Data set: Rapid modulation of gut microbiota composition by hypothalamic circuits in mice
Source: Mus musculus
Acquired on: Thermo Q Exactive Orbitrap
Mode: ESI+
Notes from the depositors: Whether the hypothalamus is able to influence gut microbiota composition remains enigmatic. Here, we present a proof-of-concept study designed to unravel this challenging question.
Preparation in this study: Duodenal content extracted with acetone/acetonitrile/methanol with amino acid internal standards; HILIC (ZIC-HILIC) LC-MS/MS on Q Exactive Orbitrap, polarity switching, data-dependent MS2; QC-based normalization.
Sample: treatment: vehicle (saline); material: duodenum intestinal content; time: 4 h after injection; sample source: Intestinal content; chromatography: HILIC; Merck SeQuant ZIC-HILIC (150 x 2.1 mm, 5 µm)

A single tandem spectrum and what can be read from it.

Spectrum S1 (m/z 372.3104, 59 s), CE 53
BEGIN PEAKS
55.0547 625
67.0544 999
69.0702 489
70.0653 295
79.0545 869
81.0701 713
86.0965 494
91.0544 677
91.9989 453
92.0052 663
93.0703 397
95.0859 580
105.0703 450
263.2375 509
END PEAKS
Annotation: The ion is C21H42NO4+. This scan alone may not settle the call. The spectrum may be mixed.
